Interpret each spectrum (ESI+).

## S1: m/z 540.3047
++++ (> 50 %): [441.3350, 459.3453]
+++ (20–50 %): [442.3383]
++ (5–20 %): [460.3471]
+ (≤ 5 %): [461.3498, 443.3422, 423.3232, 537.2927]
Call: Tentative composition C27H48NaO7S+. The selected precursor is its M+1 isotope peak. Eluted at 376 s.

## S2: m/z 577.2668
++++ (> 50 %): [351.2510]
++ (5–20 %): [352.2547, 577.2641 [C25H46NaO11S+ (precursor)], 575.3013, 459.2458, 249.0051, 230.9980 [C4H7O11+], 353.2558]
+ (≤ 5 %): [574.2800, 243.2112 [C18H27+]]
Call: Tentatively the lipid SQMG 16:1 (C25H46O11S, [M+Na]+). Eluted at 400 s.

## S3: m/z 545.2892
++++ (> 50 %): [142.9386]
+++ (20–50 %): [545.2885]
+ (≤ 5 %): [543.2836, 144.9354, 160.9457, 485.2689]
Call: Formula candidates: C28H50O4PS2+ 0.75. Top candidate: [M+H]+ of C28H49O4PS2. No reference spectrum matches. Eluted at 420 s.

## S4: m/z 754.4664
++++ (> 50 %): [415.2183 [C18H31N4O7+]]
+++ (20–50 %): [284.1245, 416.2210]
++ (5–20 %): [227.1747 [C12H23N2O2+], 528.2992, 397.2101, 155.0816 [C7H11N2O2+], 243.1334 [C11H19N2O4+], 199.1826, 187.0709 [C7H11N2O4+]]
Call: Tentative composition C36H64N7O10+. Eluted at 274 s.

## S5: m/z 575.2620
++++ (> 50 %): [215.1397 [C10H19N2O3+], 302.1500 [C16H20N3O3+]]
+++ (20–50 %): [219.1497 [C13H19N2O+], 120.0800 [C8H10N+], 205.0958, 247.1456 [C14H19N2O2+]]
++ (5–20 %): [86.0951, 303.1539, 187.0873 [C11H11N2O+], 217.1369]
Call: C30H35N6O6+; most likely C30H34N6O6 as [M+H]+. No structure assigned. Likely class: Polypeptides. A better scan would help confirm this. Eluted at 270 s.
Structure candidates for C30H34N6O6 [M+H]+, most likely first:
  NC(CO)C(=O)NC(Cc1c[nH]c2ccccc12)C(=O)N1CCCC1C(=O)NC(Cc1c[nH]c2ccccc12)C(=O)O (in silico): 0.15
  NC(Cc1c[nH]c2ccccc12)C(=O)NC(CO)C(=O)N1CCCC1C(=O)NC(Cc1c[nH]c2ccccc12)C(=O)O (in silico): 0.03
  something else: 0.82

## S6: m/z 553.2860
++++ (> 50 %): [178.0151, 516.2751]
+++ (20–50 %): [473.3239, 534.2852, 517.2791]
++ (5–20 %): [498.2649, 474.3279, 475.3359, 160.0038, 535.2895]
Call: Tentative composition C27H46NaO8S+. Another ion of the same compound would help confirm this. Eluted at 318 s.

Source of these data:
Organism: Kyphosus hawaiiensis
Instrument: maXis
Preparation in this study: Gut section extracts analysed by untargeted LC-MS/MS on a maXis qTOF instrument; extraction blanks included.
Setting: farmed
Treatment: Sargassum diet
Material: gut (foregut or midgut)
Data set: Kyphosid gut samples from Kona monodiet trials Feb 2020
